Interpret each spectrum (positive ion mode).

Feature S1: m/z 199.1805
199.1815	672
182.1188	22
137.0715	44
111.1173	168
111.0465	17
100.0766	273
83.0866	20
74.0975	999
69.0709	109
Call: By mass alone: 111.1173 C8H15+, 100.0766 C5H10NO+. Retention 4.6 min.

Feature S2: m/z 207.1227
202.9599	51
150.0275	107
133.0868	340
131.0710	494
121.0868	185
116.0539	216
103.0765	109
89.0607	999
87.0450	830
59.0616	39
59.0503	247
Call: By mass alone: 133.0868 C6H13O3+, 131.0710 C6H11O3+, 121.0868 C5H13O3+, 103.0765 C5H11O2+, 89.0607 C4H9O2+, 87.0450 C4H7O2+. Often a marker: 133.0868 (polyethylene glycol unit), 89.0607 (polyethylene glycol unit); isomers are possible. Retention 4.8 min.

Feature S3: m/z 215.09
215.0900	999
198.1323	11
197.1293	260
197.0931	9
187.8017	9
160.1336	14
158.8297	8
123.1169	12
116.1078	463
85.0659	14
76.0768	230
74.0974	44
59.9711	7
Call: No confident match or formula. Retention 4.3 min.

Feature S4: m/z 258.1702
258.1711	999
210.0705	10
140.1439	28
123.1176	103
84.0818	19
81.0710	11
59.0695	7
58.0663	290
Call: By mass alone: 140.1439 C9H18N+, 123.1176 C9H15+, 84.0818 C5H10N+. Retention 5.0 min.

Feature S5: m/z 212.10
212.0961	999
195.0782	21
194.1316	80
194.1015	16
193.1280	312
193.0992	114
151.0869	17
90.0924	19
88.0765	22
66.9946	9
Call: By mass alone: 90.0924 C4H12NO+, 88.0765 C4H10NO+. Retention 4.4 min.

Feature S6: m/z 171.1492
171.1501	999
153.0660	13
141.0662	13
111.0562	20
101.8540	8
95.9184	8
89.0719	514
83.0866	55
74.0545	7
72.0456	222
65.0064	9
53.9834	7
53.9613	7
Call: By mass alone: 89.0719 C3H9N2O+, 83.0866 C6H11+. Retention 4.3 min.

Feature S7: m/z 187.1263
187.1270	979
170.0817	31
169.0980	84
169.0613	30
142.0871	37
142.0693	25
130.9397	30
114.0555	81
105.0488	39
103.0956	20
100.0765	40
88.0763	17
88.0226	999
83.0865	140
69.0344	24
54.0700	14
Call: By mass alone: 83.0865 C6H11+. Retention 5.0 min.

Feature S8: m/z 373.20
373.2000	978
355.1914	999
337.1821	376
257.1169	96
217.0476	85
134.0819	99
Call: By mass alone: 134.0819 C5H12NO3+. Retention 4.4 min.

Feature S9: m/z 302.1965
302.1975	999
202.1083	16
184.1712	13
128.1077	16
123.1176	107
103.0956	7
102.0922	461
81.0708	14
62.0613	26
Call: By mass alone: 123.1176 C9H15+, 102.0922 C5H12NO+. Retention 4.6 min.

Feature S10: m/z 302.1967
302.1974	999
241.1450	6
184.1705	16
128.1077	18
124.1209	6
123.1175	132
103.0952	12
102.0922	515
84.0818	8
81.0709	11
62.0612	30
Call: By mass alone: 123.1175 C9H15+, 102.0922 C5H12NO+. Retention 5.1 min.

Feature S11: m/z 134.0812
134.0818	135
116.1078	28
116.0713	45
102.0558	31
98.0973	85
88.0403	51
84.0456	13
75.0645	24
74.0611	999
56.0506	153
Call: By mass alone: 88.0403 C3H6NO2+. Retention 4.8 min.

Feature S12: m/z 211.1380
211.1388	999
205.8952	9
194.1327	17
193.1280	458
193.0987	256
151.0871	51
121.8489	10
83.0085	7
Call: Not annotated. Retention 4.5 min.

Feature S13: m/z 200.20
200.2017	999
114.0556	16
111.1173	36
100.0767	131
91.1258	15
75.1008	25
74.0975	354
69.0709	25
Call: By mass alone: 111.1173 C8H15+, 100.0767 C5H10NO+, 74.0975 C4H12N+, 69.0709 C5H9+. Retention 4.4 min.

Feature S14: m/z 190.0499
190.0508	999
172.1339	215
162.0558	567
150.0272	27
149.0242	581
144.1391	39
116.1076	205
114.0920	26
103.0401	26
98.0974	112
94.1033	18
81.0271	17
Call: No confident match or formula. Retention 4.8 min.

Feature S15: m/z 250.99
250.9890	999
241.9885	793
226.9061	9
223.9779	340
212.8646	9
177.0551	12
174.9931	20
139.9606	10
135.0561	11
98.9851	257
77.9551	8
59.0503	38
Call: Reads as inorganic or metal-containing ion. Retention 4.6 min.

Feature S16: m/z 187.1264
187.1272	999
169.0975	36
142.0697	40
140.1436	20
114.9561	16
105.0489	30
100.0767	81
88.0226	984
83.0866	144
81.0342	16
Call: By mass alone: 83.0866 C6H11+. Retention 4.8 min.

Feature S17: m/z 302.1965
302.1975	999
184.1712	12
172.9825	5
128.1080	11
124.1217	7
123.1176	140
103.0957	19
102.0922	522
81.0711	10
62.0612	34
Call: By mass alone: 123.1176 C9H15+, 102.0922 C5H12NO+. Retention 4.7 min.

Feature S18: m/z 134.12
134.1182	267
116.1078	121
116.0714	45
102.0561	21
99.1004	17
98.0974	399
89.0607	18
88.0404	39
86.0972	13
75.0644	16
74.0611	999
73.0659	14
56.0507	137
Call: By mass alone: 116.1078 C6H14NO+. Retention 5.0 min.

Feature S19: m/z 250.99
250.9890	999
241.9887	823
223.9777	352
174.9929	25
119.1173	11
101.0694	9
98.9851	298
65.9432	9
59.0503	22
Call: Reads as inorganic or metal-containing ion. Retention 5.0 min.

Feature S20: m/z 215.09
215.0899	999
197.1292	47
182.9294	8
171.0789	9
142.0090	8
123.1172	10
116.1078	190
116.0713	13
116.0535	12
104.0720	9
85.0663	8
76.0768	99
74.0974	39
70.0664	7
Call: Unassigned. Retention 4.5 min.

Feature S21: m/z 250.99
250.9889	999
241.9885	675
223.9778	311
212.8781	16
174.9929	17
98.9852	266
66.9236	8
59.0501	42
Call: Reads as inorganic or metal-containing ion. Retention 4.8 min.

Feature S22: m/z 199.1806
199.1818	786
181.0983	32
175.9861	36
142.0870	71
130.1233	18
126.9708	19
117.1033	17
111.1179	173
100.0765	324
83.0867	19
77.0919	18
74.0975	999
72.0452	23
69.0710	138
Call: By mass alone: 111.1179 C8H15+, 100.0765 C5H10NO+. Retention 4.9 min.

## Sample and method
Organism: Burkholderia_sp
Acquired on: Q Exactive
Preparation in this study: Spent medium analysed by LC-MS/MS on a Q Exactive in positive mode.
Method: Q Exactive, positive mode, LC-MS/MS
Treatment: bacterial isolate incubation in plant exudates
Material: spent medium
Strain: URHA0054
Dataset: Avena isolates exudates uptake
MassIVE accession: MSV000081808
